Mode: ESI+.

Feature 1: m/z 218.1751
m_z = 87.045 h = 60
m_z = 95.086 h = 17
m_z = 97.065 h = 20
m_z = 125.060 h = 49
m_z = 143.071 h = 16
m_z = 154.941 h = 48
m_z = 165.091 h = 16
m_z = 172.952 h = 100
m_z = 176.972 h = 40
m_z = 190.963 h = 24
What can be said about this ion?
Tentative composition C11H24NO3+. Some main peaks are unassigned, so the spectrum may be mixed. RT 1.4 min.

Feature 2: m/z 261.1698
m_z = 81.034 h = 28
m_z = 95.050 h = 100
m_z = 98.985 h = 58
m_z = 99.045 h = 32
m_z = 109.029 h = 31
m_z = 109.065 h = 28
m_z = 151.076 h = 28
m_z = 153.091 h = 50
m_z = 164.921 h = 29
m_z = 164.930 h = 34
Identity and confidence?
Tentative composition C13H25O5+. Estimated probability 0.58. RT 1.5 min.
Peak assignments: 81.034 C5H5O+; 95.050 C6H7O+; 99.045 C5H7O2+; 109.029 C6H5O2+; 109.065 C7H9O+

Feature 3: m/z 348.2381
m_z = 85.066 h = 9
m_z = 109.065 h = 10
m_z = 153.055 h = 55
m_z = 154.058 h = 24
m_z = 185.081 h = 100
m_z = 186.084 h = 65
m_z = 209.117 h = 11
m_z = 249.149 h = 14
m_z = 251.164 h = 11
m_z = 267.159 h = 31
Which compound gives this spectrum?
Tentative composition C17H34NO6+. This spectrum alone may not be enough to confirm it. Estimated probability 0.57. RT 2.1 min.
Peak assignments: 85.066 C5H9O+; 109.065 C7H9O+; 153.055 C8H9O3+; 185.081 C9H13O4+; 249.149 C15H21O3+ loss of C2H13NO3; 251.164 C15H23O3+ loss of C2H11NO3; 267.159 C15H23O4+ loss of C2H11NO2

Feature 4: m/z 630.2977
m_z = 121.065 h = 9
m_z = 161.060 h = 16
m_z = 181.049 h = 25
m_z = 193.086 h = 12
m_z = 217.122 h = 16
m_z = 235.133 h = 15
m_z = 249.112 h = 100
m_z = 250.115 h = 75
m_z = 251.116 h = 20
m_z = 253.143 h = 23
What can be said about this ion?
C26H48NO16+; most likely C26H44O16 as [M+NH4]+. No structure assigned. This scan alone may not settle the call. Estimated probability 0.91. RT 2.7 min.
Peak assignments: 121.065 C8H9O+; 161.060 C10H9O2+; 181.049 C9H9O4+; 193.086 C11H13O3+; 217.122 C14H17O2+; 235.133 C14H19O3+; 249.112 C14H17O4+; 253.143 C14H21O4+

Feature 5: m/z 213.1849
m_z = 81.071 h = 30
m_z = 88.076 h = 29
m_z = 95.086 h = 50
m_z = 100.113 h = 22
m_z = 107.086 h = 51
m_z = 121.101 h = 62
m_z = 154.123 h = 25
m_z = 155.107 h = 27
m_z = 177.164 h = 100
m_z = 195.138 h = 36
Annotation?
C13H25O2+; most likely C13H24O2 as [M+H]+. No structure assigned. Estimated probability 0.72. RT 2.8 min.
Peak assignments: 81.071 C6H9+; 95.086 C7H11+; 107.086 C8H11+; 155.107 C9H15O2+ loss of C4H10; 177.164 C13H21+ loss of 2 H2O
Chance of each structure for C13H24O2 [M+H]+: 0.20 delta-Tridecalactone, CCCCCCCCC1CCCC(=O)O1; 0.04 10-methyl-6-dodecanolide, CCC(C)CCCC1CCCCC(=O)O1; 0.76 none of these

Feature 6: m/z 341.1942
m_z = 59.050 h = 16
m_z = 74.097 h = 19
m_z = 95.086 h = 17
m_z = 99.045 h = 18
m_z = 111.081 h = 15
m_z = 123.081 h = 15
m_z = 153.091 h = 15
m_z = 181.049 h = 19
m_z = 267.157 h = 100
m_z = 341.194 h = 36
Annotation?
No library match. Formula: undetermined. Low-mass fragments fit 123.081 C8H11O+, 111.081 C7H11O+, 99.045 C5H7O2+, 95.086 C7H11+, 74.097 C4H12N+. RT 3.0 min.

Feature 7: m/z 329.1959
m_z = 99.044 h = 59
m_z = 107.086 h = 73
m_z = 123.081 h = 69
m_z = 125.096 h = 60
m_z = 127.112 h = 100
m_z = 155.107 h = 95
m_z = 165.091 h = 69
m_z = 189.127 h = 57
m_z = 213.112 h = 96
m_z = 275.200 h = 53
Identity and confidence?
Tentative composition C17H29O6+. Estimated probability 0.89. RT 3.3 min.
Peak assignments: 99.044 C5H7O2+; 107.086 C8H11+; 123.081 C8H11O+; 125.096 C8H13O+; 127.112 C8H15O+; 155.107 C9H15O2+; 165.091 C10H13O2+; 213.112 C11H17O4+

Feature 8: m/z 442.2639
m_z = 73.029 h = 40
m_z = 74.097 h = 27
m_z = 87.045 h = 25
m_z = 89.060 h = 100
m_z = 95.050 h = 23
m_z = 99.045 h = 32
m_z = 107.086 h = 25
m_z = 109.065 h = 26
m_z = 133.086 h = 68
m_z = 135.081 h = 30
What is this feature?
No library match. Ranked ion formulas (unconfirmed): C19H40NO10+, score 0.36. Low-mass fragments fit 135.081 C9H11O+, 133.086 C6H13O3+, 109.065 C7H9O+, 107.086 C8H11+, 99.045 C5H7O2+, 95.050 C6H7O+, 89.060 C4H9O2+, 87.045 C4H7O2+, 73.029 C3H5O2+. Often a marker: 133.086 (polyethylene glycol unit), 89.060 (polyethylene glycol unit); isomers are possible. RT 3.3 min.

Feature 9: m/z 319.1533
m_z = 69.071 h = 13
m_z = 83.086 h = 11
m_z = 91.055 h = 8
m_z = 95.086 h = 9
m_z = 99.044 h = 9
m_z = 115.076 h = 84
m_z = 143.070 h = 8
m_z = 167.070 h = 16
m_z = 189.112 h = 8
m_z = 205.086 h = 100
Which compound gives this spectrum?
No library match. Ranked ion formulas (unconfirmed): C18H23O5+, score 0.86. If right, neutral C18H22O5, [M+H]+. If C18H23O5+: assigned ions: 205.086 C12H13O3+, 189.112 C9H17O4+, 167.070 C9H11O3+, 143.070 C7H11O3+, 115.076 C6H11O2+, 99.044 C5H7O2+, 95.086 C7H11+, 91.055 C7H7+, 83.086 C6H11+, 69.071 C5H9+. RT 3.9 min.

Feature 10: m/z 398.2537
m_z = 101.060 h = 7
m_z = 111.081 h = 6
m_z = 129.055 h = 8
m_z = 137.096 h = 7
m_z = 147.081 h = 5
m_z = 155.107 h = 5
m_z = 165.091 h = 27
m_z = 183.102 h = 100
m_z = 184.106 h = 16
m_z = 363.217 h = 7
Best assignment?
C21H36NO6+; most likely C21H32O6 as [M+NH4]+. No structure assigned. Estimated probability 0.74. RT 4.3 min.
Peak assignments: 101.060 C5H9O2+; 111.081 C7H11O+; 129.055 C6H9O3+; 137.096 C9H13O+; 147.081 C10H11O+; 155.107 C9H15O2+; 165.091 C10H13O2+; 183.102 C10H15O3+; 363.217 C21H31O5+ loss of H2O + NH3

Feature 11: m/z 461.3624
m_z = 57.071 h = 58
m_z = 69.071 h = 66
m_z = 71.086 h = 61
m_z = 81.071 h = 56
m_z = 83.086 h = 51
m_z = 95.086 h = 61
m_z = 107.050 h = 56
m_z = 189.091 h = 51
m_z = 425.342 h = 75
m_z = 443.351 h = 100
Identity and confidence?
Ion formula C29H49O4+; adduct and structure open. Estimated probability 1.00. RT 6.7 min.
Peak assignments: 57.071 C4H9+; 69.071 C5H9+; 71.086 C5H11+; 81.071 C6H9+; 83.086 C6H11+; 95.086 C7H11+; 107.050 C7H7O+; 189.091 C12H13O2+; 425.342 C29H45O2+ loss of 2 H2O

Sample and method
Organism or sample type: Homo sapiens
Mass spectrometer: Q Exactive
Study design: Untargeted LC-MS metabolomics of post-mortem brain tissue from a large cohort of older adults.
Sample metadata: material: brain tissue
Title: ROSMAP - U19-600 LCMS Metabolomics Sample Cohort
Keywords: brain
